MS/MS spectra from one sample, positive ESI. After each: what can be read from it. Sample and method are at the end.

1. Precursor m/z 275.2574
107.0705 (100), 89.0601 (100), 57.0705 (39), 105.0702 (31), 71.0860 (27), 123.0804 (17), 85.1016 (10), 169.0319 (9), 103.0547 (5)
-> Likely 2-(2-dodecoxyethoxy)ethanol, CCCCCCCCCCCCOCCOCCO or a close isomer (C16H34O3, [M+H]+). Likely class: Organooxygen compounds. (p = 0.75). Eluted at 4.7 min.
Peaks: 57.0705 = C4H9+ | 71.0860 = C5H11+ | 85.1016 = C6H13+ loss of C10H22O3 | 107.0705 = C4H11O3+ loss of C12H24
Ranked candidates for C16H34O3 [M+H]+: 2-(2-dodecoxyethoxy)ethanol, CCCCCCCCCCCCOCCOCCO: 75% | other: 25%

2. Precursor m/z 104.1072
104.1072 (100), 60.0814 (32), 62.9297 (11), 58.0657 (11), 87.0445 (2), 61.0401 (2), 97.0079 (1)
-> Likely Choline, C[N+](C)(C)CCO (C5H14NO, [M]+). Likely class: Organonitrogen compounds. (p = 0.90). Eluted at 1.2 min.
Peaks: 58.0657 = C3H8N+ dimethyliminium | 60.0814 = C3H10N+ protonated trimethylamine | 104.1072 = C5H14NO+ (precursor)
Ranked candidates for C5H14NO [M]+: Choline, C[N+](C)(C)CCO: 90% | other: 10%

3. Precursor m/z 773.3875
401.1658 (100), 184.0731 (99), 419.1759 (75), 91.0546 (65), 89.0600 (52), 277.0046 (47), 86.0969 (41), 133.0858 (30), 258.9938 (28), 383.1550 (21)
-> Small ions: 91.0546 C7H7+, 89.0600 C4H9O2+, 86.0969 C5H12N+. Formula: undetermined. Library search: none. Eluted at 5.9 min.

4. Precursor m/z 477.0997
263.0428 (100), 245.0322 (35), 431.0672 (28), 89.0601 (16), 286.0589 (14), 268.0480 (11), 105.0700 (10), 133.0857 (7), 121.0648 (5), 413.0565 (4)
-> Small ions: 121.0648 C8H9O+, 105.0700 C8H9+, 89.0601 C4H9O2+. Formula: undetermined. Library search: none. Eluted at 2.4 min.

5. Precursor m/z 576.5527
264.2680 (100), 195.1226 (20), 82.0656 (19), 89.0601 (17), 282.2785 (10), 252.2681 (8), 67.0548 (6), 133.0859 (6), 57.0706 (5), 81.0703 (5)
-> Ion formula probably C34H74NO5+. (p = 0.58). Eluted at 5.5 min.
Peaks: 57.0706 = C4H9+ | 67.0548 = C5H7+ | 81.0703 = C6H9+ | 195.1226 = C8H19O5+ | 252.2681 = C17H34N+ | 264.2680 = C18H34N+ | 282.2785 = C18H36NO+

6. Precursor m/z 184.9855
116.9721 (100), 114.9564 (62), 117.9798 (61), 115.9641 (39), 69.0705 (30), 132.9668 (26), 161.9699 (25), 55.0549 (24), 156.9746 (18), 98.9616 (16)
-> Likely inorganic or metal-containing ion. (p = 0.80). Eluted at 0.7 min.

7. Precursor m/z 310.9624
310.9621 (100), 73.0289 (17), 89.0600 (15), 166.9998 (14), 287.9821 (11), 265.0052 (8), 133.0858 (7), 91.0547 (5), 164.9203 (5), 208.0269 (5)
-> Small ions: 91.0547 C7H7+, 89.0600 C4H9O2+, 73.0289 C3H5O2+. Formula: undetermined. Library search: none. Eluted at 0.8 min.

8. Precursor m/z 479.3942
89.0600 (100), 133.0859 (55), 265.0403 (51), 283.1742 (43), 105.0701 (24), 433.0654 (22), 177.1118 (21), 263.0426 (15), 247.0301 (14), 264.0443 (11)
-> Ion formula probably C26H55O7+. (p = 0.76). Eluted at 1.1 min.
Peaks: 105.0701 = C8H9+
Ranked candidates for C26H54O7 [M+H]+: 3,6,9,12,15,18-Hexaoxadotriacontan-1-ol, CCCCCCCCCCCCCCOCCOCCOCCOCCOCCOCCO: 19% | CCCCCCCCCCCCCCOCOCCCOCCOCCOCCOCCO: 5% | other: 76%

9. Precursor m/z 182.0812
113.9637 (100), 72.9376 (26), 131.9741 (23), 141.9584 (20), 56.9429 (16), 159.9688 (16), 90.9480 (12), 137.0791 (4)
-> Composition C9H12NO3+; not identified further. A better scan would help confirm this. Some main peaks are unassigned, so the spectrum may be mixed. Eluted at 0.5 min.

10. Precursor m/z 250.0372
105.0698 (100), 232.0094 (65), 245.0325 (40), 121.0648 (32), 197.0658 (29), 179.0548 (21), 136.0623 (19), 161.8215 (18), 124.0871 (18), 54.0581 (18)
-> Small ions: 121.0648 C8H9O+, 105.0698 C8H9+. Formula: undetermined. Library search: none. Eluted at 1.6 min.

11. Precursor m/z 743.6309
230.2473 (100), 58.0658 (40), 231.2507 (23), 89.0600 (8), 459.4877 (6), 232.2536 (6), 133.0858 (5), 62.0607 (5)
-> Small ions: 89.0600 C4H9O2+, 58.0658 C3H8N+. Formula: undetermined. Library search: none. Eluted at 2.7 min.

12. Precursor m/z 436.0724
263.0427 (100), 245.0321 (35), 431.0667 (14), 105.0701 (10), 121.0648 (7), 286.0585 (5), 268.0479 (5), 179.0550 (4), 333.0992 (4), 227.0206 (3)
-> Ranked ion formulas (unconfirmed): C16H22NO9S2+ (89% of fragment height). Under C16H22NO9S2+: peaks explained: 286.0585 C8H16NO8S+, 268.0479 C8H14NO7S+, 263.0427 C6H15O9S+, 245.0321 C6H13O8S+, 121.0648 C8H9O+, 105.0701 C8H9+. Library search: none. Eluted at 1.7 min.

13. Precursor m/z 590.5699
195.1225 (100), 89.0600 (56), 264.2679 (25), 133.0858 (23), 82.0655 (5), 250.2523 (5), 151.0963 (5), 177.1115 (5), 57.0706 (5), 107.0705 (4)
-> Ion formula probably C35H76NO5+. (p = 0.58). Eluted at 5.5 min.
Peaks: 57.0706 = C4H9+ | 151.0963 = C6H15O4+ | 195.1225 = C8H19O5+ | 250.2523 = C17H32N+ | 264.2679 = C18H34N+

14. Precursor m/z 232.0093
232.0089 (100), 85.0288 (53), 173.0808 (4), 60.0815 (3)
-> Ranked ion formulas (unconfirmed): C8H10NO3S2+ (72% of fragment height). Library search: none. Eluted at 2.0 min.

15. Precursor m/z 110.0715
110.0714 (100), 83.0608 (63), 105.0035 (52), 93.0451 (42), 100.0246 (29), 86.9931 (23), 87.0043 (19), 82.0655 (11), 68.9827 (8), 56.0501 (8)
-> Likely formula C5H7N3 ([M+H]+, ion C5H8N3+). Eluted at 1.1 min.

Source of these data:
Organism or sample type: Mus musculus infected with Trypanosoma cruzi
MS platform: q-exactive plus
This injection: treatment: Trypanosoma cruzi infection; health: chronic Chagas disease; material: left ventricle, outer wall
Project: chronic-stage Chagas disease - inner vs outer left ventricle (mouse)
